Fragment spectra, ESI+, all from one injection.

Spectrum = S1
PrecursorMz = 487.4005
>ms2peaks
{171.138, 100} C10H19O2+
{153.128, 43} C10H17O+
{281.247, 42} C18H33O2+
{485.319, 32}
{299.264, 23}
{282.254, 22}
{485.112, 20}
{135.120, 18}
{193.166, 18}
{263.240, 13}
{172.147, 12}
{300.267, 12}
{154.126, 11}
{161.131, 11} C12H17+
{173.147, 11}
{279.228, 10}
{467.376, 10}
{165.128, 10} C11H17O+
{219.064, 9}
{97.102, 9} C7H13+
{141.162, 8} C10H21+
{449.259, 8}
{453.327, 8}
{430.380, 8}
{431.360, 8}
{245.230, 7}
{282.168, 7}
{111.116, 7} C8H15+
{181.151, 7}
{303.271, 7}
{473.364, 7}
{487.394, 7} precursor
{125.093, 7}
{147.116, 7} C11H15+
{153.166, 6}
{185.133, 6} C14H17+
ID: Tentative composition C28H55O6+. A better scan would help confirm this. It comes off at 307 s.

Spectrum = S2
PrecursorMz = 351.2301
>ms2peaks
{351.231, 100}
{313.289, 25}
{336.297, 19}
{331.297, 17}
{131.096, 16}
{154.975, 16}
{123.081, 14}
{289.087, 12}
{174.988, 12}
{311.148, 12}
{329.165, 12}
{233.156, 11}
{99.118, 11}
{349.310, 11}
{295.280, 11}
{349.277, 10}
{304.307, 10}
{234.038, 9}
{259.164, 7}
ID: Tentative composition C22H32NaO2+. Another ion of the same compound would help confirm this. Much of the strong signal is not assigned to this ion. It comes off at 309 s.

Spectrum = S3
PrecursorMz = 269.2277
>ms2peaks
{269.225, 100} precursor
{95.084, 38} C7H11+
{175.147, 23} C13H19+ loss of C7H10
{213.170, 21}
{157.101, 17} C12H13+
{119.084, 16} C9H11+
{81.067, 14}
{93.068, 12} C7H9+
{107.086, 11} C8H11+
{199.147, 10} C15H19+ loss of C5H10
{177.162, 9} C13H21+ loss of C7H8
{228.203, 9}
{133.100, 9} C10H13+
{173.135, 9}
{161.126, 8}
{145.106, 8}
{146.103, 8}
{189.160, 7}
{83.089, 7}
{214.173, 7}
{120.088, 6}
{227.179, 6} C17H23+ loss of C3H6
{256.129, 6}
{159.116, 6} C12H15+
{105.067, 6}
{123.118, 6}
{147.112, 6}
{109.102, 6} C8H13+
{172.127, 6}
{136.120, 5}
{254.193, 5}
{171.109, 5}
{174.130, 4}
{233.977, 4}
{121.101, 4} C9H13+
{186.134, 4}
ID: Tentative composition C20H29+. It comes off at 313 s.

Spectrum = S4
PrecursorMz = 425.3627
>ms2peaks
{389.343, 100} C26H45O2+ loss of 2 H2O
{390.344, 31}
{407.350, 27} C26H47O3+ loss of H2O
{391.325, 11}
{361.346, 10} C25H45O+ loss of CH2O2 + H2O
{405.324, 10}
{245.231, 10}
{207.183, 9}
{207.213, 8}
{369.313, 8}
{109.100, 8} C8H13+
{408.359, 8}
{190.162, 8}
{352.189, 7}
{287.231, 7}
{195.211, 7} C14H27+
{328.161, 7}
{423.362, 7}
{174.971, 7}
{207.139, 7} C13H19O2+
{409.356, 7}
{423.300, 7}
{277.249, 7} C19H33O+
{302.283, 7}
{379.349, 7}
{390.127, 7}
{137.140, 6}
{243.210, 6}
{297.217, 6}
{363.331, 6}
{381.336, 6} C24H45O3+ loss of C2H4O
{409.324, 6}
{423.192, 6}
{125.092, 6}
{184.840, 6}
{203.130, 6}
ID: Tentative composition C26H49O4+. It comes off at 302 s.

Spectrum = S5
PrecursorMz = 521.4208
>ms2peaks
{521.421, 100} precursor
{347.295, 18} C23H39O2+
{207.172, 18} C14H23O+
{189.166, 18}
{348.303, 14}
{503.407, 13} C32H55O4+ loss of H2O
{345.283, 8}
{279.232, 8} C18H31O2+
{519.409, 8}
{329.294, 8}
{125.098, 6}
{475.380, 6} C30H51O4+ loss of C2H6O
{190.167, 6}
{321.240, 6} C20H33O3+
{123.115, 6} C9H15+
{208.182, 6}
{235.161, 6}
{403.330, 5}
{111.116, 5} C8H15+
{231.210, 5} C17H27+
{151.110, 5} C10H15O+
{223.168, 5} C14H23O2+
{299.259, 5} C18H35O3+
{112.119, 5}
{95.085, 5} C7H11+
{171.116, 5} C13H15+
{518.652, 4}
{103.074, 4} C5H11O2+
{151.146, 4} C11H19+
{266.124, 4}
{297.243, 4} C18H33O3+
{519.326, 4}
{191.179, 4} C14H23+
{504.416, 4}
{166.169, 4}
{189.848, 4}
ID: Tentative composition C32H57O5+. It comes off at 296 s.
Candidates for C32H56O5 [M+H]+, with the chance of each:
  CC(=O)OC1CCC2(C)C(CCC3(C)C2CC(O)C2C(C(C)(O)CCCC(C)(C)O)CCC23C)C1(C)C: 21%
  CC(=O)OC1CC2C3(C)CCC(O)C(C)(C)C3CCC2(C)C2(C)CCC(C(C)(O)CCCC(C)(C)O)C12: 3%
  other: 76%

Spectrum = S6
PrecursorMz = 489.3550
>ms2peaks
{489.355, 100} precursor
{487.340, 42}
{171.139, 34} C10H19O2+
{153.127, 32} C10H17O+
{487.109, 24}
{281.249, 21} C18H33O2+
{245.229, 12}
{282.255, 11}
{263.236, 11} C18H31O+
{473.380, 10}
{179.145, 9}
{251.202, 8} C16H27O2+
{486.326, 8}
{161.114, 7}
{135.118, 7} C10H15+
{157.123, 7} C9H17O2+
{249.182, 7} C16H25O2+
{455.351, 7}
{273.145, 7} C17H21O3+
{97.105, 6}
{486.863, 6}
{359.249, 6}
{184.948, 6}
{232.132, 6}
{302.274, 6}
{161.132, 6} C12H17+
{140.079, 5}
{261.146, 5} C16H21O3+
{252.202, 5}
{267.205, 5}
{299.257, 5} C18H35O3+
{219.212, 5} C16H27+
{189.148, 5} C10H21O3+
{244.174, 5}
{300.262, 5}
{473.340, 5}
ID: Tentative composition C30H49O5+. A better scan would help confirm this. It comes off at 305 s.

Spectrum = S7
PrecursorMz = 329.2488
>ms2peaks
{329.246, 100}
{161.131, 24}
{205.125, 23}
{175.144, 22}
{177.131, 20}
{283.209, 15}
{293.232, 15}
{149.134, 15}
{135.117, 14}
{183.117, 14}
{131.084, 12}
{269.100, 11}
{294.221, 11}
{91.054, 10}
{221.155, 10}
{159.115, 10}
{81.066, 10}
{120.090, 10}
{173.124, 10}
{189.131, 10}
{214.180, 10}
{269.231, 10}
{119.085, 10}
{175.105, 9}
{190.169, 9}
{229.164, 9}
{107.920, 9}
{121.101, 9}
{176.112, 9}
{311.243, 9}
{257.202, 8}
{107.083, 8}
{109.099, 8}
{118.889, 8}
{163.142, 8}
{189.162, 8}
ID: Tentative composition C22H33O2+. It comes off at 310 s.

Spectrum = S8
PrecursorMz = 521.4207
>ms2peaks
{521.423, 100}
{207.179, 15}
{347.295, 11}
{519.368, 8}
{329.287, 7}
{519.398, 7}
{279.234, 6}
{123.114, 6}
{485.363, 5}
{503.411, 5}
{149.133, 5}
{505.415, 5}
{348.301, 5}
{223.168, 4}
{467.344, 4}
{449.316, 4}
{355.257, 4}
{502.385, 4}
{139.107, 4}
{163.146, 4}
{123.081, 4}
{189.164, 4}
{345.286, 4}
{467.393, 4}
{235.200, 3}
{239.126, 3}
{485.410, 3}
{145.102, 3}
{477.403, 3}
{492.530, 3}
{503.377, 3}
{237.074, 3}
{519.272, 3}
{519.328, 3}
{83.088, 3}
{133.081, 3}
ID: Tentative composition C32H57O5+. A better scan would help confirm this. It comes off at 297 s.

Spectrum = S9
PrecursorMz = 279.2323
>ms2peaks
{279.233, 100} precursor
{95.084, 40} C7H11+
{123.115, 25} C9H15+
{109.102, 21} C8H13+
{223.170, 16} C14H23O2+ loss of C4H8
{262.226, 16}
{135.117, 13} C10H15+
{163.110, 12} C11H15O+
{209.151, 11} C13H21O2+ loss of C5H10
{277.213, 11}
{109.078, 10}
{253.255, 10}
{161.133, 10} C12H17+
{245.224, 9}
{181.118, 9}
{137.133, 9} C10H17+
{163.143, 8}
{152.985, 8}
{165.126, 8} C11H17O+
{147.118, 8}
{130.164, 6}
ID: Tentative composition C18H31O2+. It comes off at 304 s.

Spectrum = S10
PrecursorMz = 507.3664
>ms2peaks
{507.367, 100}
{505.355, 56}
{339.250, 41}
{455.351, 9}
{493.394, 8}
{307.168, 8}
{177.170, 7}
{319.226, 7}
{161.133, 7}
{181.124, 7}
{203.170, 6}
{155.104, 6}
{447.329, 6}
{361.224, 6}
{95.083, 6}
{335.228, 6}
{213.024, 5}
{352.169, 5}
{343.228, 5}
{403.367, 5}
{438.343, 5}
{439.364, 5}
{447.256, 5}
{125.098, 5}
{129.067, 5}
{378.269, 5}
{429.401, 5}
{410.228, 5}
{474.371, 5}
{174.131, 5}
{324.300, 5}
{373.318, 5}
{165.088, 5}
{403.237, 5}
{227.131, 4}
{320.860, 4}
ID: Tentative composition C30H51O6+. A better scan would help confirm this. It comes off at 301 s.

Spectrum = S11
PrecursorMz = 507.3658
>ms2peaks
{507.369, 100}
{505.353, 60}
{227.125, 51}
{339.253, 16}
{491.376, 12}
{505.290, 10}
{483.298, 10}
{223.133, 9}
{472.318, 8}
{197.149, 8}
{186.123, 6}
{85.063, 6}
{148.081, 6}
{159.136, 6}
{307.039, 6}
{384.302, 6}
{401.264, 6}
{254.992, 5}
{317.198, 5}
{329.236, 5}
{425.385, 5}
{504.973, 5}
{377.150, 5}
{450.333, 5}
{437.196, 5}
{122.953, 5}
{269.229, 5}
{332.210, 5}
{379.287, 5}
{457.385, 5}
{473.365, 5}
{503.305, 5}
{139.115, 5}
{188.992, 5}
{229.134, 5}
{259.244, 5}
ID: Tentative composition C30H51O6+. A better scan would help confirm this. It comes off at 299 s.

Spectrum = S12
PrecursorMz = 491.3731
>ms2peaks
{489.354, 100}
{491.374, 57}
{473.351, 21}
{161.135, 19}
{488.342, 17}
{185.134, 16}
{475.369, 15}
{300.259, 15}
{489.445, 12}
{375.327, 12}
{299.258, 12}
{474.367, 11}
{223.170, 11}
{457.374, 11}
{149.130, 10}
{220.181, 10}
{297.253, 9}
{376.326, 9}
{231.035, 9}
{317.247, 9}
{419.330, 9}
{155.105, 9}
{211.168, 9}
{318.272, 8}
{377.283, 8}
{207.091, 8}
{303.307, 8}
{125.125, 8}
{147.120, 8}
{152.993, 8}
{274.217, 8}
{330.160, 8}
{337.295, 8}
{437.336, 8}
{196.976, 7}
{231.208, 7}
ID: Tentative composition C30H51O5+. It comes off at 311 s.

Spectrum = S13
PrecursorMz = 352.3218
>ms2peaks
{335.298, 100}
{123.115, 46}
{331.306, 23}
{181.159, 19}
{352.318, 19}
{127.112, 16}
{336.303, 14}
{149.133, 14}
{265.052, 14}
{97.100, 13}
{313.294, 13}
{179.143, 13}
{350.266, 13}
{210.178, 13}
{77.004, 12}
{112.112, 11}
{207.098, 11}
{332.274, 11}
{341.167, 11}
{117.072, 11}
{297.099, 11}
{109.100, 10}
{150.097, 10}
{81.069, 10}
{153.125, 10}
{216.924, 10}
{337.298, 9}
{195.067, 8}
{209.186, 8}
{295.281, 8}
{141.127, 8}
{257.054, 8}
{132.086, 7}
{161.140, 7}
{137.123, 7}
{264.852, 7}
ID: Ion formula C22H42NO2+; adduct and structure open. A better scan would help confirm this. It comes off at 304 s.

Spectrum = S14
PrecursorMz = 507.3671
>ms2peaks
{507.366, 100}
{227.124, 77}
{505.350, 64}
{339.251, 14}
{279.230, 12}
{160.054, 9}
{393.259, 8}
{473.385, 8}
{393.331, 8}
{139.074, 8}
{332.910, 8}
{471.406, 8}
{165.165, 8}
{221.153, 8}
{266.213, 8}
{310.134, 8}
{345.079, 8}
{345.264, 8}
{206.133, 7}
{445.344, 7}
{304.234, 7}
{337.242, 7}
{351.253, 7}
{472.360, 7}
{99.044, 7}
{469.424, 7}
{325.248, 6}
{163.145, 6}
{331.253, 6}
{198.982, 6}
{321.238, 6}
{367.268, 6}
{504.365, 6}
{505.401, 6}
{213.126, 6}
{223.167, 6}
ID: Tentative composition C30H51O6+. A better scan would help confirm this. It comes off at 300 s.

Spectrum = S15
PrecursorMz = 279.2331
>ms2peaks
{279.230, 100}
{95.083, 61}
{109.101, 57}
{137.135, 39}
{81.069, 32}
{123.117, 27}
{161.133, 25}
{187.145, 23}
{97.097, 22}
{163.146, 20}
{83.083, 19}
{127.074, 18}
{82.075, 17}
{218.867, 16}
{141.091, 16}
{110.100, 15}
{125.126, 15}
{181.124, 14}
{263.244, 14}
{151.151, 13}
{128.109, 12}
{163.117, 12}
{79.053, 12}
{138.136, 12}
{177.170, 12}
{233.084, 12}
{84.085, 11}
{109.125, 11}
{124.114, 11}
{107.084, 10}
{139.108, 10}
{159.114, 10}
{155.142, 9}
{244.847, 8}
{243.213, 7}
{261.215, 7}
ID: Tentative composition C18H31O2+. Much of the strong signal is not assigned to this ion. It comes off at 302 s.

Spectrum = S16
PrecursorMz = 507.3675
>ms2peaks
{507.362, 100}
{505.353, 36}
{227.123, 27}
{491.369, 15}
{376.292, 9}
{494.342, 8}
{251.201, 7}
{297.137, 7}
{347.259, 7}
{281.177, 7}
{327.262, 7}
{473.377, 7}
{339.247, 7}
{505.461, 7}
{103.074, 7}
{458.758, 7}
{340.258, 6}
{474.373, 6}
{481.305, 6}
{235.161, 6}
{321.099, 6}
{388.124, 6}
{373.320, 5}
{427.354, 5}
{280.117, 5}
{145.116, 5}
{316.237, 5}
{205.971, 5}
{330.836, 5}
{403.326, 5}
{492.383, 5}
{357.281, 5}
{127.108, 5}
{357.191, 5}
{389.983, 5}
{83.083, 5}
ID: Tentative composition C30H51O6+. A better scan would help confirm this. It comes off at 298 s.

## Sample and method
Sample origin: Homo sapiens
MS platform: maXis
Title: DrugMetabolism
